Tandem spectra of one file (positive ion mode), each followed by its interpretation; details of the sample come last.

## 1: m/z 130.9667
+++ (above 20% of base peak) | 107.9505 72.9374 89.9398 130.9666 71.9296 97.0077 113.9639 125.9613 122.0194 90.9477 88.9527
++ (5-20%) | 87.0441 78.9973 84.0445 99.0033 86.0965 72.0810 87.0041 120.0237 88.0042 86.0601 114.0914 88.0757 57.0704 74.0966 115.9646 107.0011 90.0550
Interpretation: Probably not a sample metabolite as such: iron adduct ion, FeC2H5NO2+. (p = 0.97). Retention 0.4 min.

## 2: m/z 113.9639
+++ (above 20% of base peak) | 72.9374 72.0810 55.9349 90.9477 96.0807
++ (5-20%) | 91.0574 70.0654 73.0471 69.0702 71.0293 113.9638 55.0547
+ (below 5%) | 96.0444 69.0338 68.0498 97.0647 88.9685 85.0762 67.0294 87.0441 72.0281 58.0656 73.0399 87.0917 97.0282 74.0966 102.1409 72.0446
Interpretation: Probably not a sample metabolite as such: iron adduct ion, FeC2H4NO+. (p = 0.97). Retention 0.4 min.

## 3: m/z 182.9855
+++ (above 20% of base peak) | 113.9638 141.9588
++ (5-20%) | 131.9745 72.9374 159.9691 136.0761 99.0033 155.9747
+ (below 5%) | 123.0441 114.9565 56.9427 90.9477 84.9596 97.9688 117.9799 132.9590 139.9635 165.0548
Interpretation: Likely inorganic or metal-containing ion. (p = 0.80). Retention 0.9 min.

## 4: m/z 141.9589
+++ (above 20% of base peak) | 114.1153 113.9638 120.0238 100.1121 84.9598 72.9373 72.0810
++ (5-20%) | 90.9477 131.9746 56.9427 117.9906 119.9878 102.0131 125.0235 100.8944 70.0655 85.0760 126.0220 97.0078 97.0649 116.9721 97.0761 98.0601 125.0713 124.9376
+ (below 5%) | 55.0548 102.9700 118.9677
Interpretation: Likely inorganic or metal-containing ion. (p = 0.80). Retention 0.6 min.

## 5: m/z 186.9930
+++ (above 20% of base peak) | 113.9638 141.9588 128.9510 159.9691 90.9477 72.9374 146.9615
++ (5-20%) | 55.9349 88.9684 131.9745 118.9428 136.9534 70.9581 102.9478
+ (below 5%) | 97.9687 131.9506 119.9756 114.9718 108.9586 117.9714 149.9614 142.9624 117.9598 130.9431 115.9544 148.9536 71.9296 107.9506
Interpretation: Likely inorganic or metal-containing ion. (p = 0.80). Retention 0.9 min.

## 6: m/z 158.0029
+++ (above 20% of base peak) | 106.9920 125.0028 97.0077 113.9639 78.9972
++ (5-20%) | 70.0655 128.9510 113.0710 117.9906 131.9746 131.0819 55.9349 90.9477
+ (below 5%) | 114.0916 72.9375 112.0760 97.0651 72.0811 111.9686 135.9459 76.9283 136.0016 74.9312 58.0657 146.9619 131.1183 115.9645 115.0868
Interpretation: Formula: undetermined. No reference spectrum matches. Retention 0.7 min.

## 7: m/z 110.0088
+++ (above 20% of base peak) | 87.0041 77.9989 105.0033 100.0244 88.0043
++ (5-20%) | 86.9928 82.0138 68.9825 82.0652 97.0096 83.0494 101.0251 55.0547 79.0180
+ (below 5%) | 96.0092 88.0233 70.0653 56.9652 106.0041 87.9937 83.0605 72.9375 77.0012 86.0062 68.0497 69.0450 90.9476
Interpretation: Probably not a sample metabolite as such: magnesium adduct ion, MgC3H4NO2+. (p = 0.94). Retention 0.4 min.

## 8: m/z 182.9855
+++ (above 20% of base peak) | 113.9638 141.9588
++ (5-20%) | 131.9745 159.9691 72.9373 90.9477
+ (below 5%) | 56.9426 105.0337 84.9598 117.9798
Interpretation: Likely inorganic or metal-containing ion. (p = 0.80). Retention 0.4 min.

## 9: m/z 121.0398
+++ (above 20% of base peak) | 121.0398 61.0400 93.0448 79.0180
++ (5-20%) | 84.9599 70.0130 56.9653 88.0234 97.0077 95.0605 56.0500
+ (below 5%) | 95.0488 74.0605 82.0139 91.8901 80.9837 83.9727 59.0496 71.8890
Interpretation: Best ion formula, uncertain: C6H5N2O+. Retention 1.0 min.

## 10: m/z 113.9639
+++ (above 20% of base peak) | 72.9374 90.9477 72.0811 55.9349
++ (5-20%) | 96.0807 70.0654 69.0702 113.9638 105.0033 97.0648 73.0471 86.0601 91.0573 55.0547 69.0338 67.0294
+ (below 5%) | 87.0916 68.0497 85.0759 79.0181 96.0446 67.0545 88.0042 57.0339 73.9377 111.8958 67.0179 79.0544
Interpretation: Probably not a sample metabolite as such: iron adduct ion, FeC2H4NO+. (p = 0.97). Retention 0.9 min.

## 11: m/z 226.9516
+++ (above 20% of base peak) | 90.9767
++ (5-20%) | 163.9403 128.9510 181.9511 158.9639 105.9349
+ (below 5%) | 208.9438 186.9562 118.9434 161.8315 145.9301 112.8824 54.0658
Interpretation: Likely inorganic or metal-containing ion. (p = 0.80). Retention 0.5 min.

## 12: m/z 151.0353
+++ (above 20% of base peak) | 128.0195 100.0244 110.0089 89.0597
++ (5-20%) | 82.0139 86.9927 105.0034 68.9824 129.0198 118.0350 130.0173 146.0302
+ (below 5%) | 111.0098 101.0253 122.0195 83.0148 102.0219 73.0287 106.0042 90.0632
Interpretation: Probably not a sample metabolite as such: magnesium adduct ion, MgC5H7N2O2+. (p = 0.79). Retention 0.4 min.

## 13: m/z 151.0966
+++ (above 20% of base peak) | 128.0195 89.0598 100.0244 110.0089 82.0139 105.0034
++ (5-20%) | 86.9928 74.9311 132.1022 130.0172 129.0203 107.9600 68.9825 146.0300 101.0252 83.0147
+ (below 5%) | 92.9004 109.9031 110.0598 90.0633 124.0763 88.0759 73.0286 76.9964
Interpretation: Ion formula C6H15O4+; adduct and structure open. Some main peaks are unassigned, so the spectrum may be mixed. Retention 0.7 min.

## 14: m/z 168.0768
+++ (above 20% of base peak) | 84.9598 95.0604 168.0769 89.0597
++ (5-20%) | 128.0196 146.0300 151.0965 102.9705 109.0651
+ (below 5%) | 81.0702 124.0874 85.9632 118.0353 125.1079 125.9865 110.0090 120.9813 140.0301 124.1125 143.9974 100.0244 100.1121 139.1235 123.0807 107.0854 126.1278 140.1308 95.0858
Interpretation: Best ion formula, uncertain: C7H10N3O2+. Some main peaks are unassigned, so the spectrum may be mixed. Retention 0.8 min.

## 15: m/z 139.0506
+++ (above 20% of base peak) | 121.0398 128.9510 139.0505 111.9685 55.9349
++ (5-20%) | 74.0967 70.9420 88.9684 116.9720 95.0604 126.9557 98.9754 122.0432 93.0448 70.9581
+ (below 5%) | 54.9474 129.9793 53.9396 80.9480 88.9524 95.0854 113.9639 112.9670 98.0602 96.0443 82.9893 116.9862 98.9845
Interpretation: Ion C6H7N2O2+, likely [M+H]+ of C6H6N2O2; structure open. Retention 0.9 min.

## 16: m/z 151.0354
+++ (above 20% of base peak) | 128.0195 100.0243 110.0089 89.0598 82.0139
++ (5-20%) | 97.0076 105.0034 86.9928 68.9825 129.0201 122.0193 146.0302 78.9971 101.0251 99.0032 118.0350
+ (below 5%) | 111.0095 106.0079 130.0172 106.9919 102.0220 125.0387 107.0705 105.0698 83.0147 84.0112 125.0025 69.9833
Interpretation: Probably not a sample metabolite as such: magnesium adduct ion, MgC5H7N2O2+. (p = 0.79). Retention 1.0 min.

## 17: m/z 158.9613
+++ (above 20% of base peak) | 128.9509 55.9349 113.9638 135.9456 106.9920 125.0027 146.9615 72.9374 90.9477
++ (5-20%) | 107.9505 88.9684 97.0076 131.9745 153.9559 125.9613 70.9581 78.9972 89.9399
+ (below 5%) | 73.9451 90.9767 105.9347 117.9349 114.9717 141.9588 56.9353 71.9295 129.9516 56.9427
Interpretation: Likely inorganic or metal-containing ion. (p = 0.80). Retention 0.4 min.

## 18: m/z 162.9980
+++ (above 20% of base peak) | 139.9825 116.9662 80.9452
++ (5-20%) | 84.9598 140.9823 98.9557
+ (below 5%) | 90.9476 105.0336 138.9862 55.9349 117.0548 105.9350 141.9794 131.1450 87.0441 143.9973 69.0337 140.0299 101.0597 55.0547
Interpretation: Likely inorganic or metal-containing ion. (p = 0.80). Retention 0.5 min.

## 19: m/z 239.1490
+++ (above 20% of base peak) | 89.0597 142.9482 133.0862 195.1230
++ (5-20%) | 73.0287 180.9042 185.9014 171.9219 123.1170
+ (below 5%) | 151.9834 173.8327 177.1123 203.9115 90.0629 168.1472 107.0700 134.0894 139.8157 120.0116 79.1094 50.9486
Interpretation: [M+H]+ of C10H22O6, probably pentaethylene glycol, OCCOCCOCCOCCOCCO. Likely class: Organooxygen compounds. (p = 0.77). Retention 0.7 min.
Peaks: 73.0287: C3H5O2+ loss of C7H18O4; 89.0597: C4H9O2+ (*CCOCCO); 123.1170: C9H15+ loss of CH8O6; 133.0862: C6H13O3+ (*CCOCCOCCO); 177.1123: C8H17O4+ (*CCOCCOCCOCCO); 195.1230: C8H19O5+ loss of C2H4O
Chance of each structure for C10H22O6 [M+H]+: 77% pentaethylene glycol, OCCOCCOCCOCCOCCO; 23% not listed

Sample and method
MS platform: Q Exactive
Study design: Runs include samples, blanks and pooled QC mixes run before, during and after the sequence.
Study: Laboratory UC Berkeley Metabolomics
Keywords: metabolomics, LC/MS
